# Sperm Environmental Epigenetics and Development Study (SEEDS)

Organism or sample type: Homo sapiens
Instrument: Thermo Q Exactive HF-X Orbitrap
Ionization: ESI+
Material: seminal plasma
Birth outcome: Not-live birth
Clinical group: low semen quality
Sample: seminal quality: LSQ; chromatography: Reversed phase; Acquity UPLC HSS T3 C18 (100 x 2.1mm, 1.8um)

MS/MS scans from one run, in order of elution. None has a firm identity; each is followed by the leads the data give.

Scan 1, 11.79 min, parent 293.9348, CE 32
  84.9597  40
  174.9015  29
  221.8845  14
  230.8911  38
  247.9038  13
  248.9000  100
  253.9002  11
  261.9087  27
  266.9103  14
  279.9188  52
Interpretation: Likely inorganic or metal-containing ion. Estimated probability 0.80.

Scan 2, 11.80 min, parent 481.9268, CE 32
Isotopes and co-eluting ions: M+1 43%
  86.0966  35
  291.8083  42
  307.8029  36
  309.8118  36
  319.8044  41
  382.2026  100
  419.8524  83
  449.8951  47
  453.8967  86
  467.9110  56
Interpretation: Likely inorganic or metal-containing ion. Estimated probability 0.65.

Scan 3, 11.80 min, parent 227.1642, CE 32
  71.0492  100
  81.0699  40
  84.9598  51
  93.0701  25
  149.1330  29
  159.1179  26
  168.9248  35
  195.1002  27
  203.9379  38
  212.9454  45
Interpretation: By mass alone: 149.1330 C11H17+, 93.0701 C7H9+, 81.0699 C6H9+, 71.0492 C4H7O+. The spectrum may be mixed.

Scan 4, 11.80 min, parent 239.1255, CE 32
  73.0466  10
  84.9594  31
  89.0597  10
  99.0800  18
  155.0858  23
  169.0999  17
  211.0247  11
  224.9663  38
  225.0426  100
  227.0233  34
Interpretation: Likely siloxane background ion. Estimated probability 0.95. The spectrum may be mixed.

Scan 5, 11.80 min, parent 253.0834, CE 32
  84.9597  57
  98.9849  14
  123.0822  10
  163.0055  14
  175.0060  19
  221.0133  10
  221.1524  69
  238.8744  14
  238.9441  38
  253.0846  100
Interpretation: Composition C14H14NaO3+; not identified further. This ion alone may not settle the call. The spectrum may be mixed.

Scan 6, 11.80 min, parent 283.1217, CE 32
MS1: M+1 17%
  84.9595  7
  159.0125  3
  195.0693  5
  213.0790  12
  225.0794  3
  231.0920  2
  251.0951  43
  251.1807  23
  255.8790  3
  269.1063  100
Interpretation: Neutral losses: CH4O to 251.0951. Ranked ion formulas (unconfirmed): C11H23O6S+, score 0.19.

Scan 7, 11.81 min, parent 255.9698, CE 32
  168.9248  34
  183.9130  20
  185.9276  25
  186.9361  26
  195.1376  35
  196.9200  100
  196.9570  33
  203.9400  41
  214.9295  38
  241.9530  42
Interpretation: Likely inorganic or metal-containing ion. Estimated probability 0.80. The spectrum may be mixed.

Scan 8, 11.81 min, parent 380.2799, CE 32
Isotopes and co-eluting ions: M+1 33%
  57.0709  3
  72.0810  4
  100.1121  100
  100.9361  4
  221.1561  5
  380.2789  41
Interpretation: Ion formula probably C22H38NO4+. Estimated probability 0.58.
Peak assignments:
380.2789 = precursor
100.1121 = C6H14N+
72.0810 = C4H10N+

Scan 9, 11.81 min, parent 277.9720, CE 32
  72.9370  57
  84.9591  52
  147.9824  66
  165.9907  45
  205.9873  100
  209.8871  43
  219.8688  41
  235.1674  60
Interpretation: Likely inorganic or metal-containing ion. Estimated probability 0.80. The spectrum may be mixed.

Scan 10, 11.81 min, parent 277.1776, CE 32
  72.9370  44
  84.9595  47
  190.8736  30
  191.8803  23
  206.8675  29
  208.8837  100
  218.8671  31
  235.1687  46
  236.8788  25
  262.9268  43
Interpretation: Likely inorganic or metal-containing ion. Estimated probability 0.80. The spectrum may be mixed.

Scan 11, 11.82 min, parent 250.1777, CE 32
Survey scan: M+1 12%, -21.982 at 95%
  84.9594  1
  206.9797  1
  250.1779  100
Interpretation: Composition C13H25NNaO2+; not identified further. This ion alone may not settle the call.

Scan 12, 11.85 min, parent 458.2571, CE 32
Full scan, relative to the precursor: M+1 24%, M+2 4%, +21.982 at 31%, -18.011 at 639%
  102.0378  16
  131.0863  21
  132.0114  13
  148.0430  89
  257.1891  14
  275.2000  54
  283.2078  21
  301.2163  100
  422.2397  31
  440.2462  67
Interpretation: Likely formula C23H39NO6S ([M+H]+, ion C23H40NO6S+). Estimated probability 0.86.
Ranked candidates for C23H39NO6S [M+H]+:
eLTB3, CCCCCC=CCC(O)CC=CC=CC(SCC(N)C(=O)O)C(O)CCCC(=O)O, p=10%
none of these, p=90%
Peak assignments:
440.2462 = C23H38NO5S+ (H2O lost)
301.2163 = C20H29O2+
275.2000 = C18H27O2+
148.0430 = C5H10NO2S+
132.0114 = C4H6NO2S+
131.0863 = C10H11+
102.0378 = C4H8NS+

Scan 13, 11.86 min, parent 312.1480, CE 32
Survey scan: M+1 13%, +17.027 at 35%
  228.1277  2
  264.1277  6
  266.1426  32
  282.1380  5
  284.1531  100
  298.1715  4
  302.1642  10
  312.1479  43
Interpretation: Reads as calcium adduct ion (CaC14H26NO4+). Estimated probability 0.62.

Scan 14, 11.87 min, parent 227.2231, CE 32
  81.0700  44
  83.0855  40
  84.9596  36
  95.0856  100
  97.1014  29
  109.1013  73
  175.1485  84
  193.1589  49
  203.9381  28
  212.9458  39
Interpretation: Ion formula probably C12H27N4+. This spectrum alone may not be enough to confirm it. The spectrum may be mixed.

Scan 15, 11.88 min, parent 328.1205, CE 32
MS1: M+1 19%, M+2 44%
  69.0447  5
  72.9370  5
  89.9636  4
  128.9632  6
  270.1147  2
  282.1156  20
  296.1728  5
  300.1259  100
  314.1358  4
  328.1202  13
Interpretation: Neutral losses: CO to 300.1259, CH2O2 to 282.1156. Ranked ion formulas (unconfirmed): C15H22NO5S+, score 0.08.
